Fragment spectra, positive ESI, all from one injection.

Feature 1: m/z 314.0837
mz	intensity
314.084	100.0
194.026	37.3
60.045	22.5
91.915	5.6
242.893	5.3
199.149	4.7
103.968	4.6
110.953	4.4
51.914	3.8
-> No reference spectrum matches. Ranked ion formulas (unconfirmed): C17H16NO3S+ (score 0.31, explains 45%). By mass alone: 60.045 C2H6NO+. Retention time: 4.5 min.

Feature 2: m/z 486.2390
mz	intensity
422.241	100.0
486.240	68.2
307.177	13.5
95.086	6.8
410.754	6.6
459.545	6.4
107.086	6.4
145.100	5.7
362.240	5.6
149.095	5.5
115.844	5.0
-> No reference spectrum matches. Ranked ion formulas (unconfirmed): C24H37N3NaO4S+ (score 0.10, explains 78%). By mass alone: 145.100 C11H13+, 107.086 C8H11+, 95.086 C7H11+. Retention time: 4.6 min.

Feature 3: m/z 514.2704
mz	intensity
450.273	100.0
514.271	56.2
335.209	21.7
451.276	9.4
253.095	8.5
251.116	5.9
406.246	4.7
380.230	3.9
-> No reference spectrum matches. Ranked ion formulas (unconfirmed): C26H41N3NaO4S+ (score 0.16, explains 100%). Retention time: 5.2 min.

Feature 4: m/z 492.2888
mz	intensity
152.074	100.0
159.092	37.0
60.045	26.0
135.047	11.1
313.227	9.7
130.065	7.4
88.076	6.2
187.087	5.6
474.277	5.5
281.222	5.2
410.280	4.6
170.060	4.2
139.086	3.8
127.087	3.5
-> Best ion formula, uncertain: C26H42N3O4S+. Confidence 0.57. Retention time: 5.2 min.
Peaks:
- 474.277 C26H40N3O3S+ (loss of H2O)
- 410.280 C25H36N3O2+ (loss of CH6O2S)
- 313.227 C20H29N2O+
- 281.222 C16H29N2O2+
- 187.087 C11H11N2O+
- 159.092 C10H11N2+
- 152.074 C5H14NO2S+
- 135.047 C5H11O2S+
- 130.065 C9H8N+
- 88.076 C4H10NO+
- 60.045 C2H6NO+
Possible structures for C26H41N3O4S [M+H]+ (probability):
- CCCCCCCCCC(=O)NC(Cc1c[nH]c2ccccc12)C(=O)NC(CO)CCS(C)=O (in silico) 0.17
- other 0.83

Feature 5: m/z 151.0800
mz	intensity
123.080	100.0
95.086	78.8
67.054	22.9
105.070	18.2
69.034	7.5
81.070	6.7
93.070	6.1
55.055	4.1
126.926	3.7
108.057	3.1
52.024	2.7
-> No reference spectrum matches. No formula scored well. Retention time: 5.2 min.

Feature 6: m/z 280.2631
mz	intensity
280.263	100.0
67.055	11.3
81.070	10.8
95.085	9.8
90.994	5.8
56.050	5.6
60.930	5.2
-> Likely formula C18H33NO ([M+H]+, ion C18H34NO+). Confidence 0.83. Retention time: 5.6 min.
Peaks:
- 280.263 precursor
- 95.085 C7H11+
- 81.070 C6H9+
- 67.055 C5H7+
- 56.050 C3H6N+

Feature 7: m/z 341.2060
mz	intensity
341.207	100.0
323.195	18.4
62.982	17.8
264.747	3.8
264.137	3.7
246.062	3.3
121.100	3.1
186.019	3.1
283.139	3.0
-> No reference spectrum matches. No formula scored well. Mass differences fit H2O to 323.195. By mass alone: 121.100 C9H13+. Retention time: 6.3 min.

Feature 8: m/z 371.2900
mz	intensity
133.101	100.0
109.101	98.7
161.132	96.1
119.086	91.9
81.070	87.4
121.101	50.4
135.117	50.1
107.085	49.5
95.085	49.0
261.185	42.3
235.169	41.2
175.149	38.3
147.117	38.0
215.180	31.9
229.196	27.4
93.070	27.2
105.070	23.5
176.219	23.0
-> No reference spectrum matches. No formula scored well. By mass alone: 161.132 C12H17+, 147.117 C11H15+, 135.117 C10H15+, 133.101 C10H13+, 121.101 C9H13+, 119.086 C9H11+, 109.101 C8H13+, 107.085 C8H11+, 105.070 C8H9+, 95.085 C7H11+, 93.070 C7H9+, 81.070 C6H9+. Retention time: 6.7 min.

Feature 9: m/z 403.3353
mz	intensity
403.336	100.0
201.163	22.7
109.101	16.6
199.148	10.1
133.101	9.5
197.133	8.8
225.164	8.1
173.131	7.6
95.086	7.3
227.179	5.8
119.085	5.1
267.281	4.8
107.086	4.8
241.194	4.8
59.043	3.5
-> Best ion formula, uncertain: C30H43+. Confidence 0.62. Retention time: 7.3 min.
Peaks:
- 403.336 precursor
- 227.179 C17H23+
- 225.164 C17H21+
- 201.163 C15H21+
- 199.148 C15H19+
- 197.133 C15H17+
- 133.101 C10H13+
- 119.085 C9H11+
- 109.101 C8H13+
- 107.086 C8H11+
- 95.086 C7H11+

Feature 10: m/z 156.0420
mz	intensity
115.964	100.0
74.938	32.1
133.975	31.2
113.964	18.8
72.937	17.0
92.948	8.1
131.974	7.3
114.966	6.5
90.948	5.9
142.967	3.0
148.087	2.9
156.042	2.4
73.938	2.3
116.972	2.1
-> Likely inorganic or metal-containing ion. Confidence 0.80. Retention time: 11.8 min.

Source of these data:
Species: Mus musculus
Instrument: Q Exactive
Run details: strain: C57BL/6N; treatment: heat-killed Mycobacterium vaccae immunization (vs vehicle); social defeat: SHC; method: C18 reverse phase, positive mode, Q Exactive; material: feces; latitude and longitude as deposited: 40.10 N, 107.25 W; setting: chronic disruption of rhythms; time: day 48
Study: ONR Primary - Stool
Accession: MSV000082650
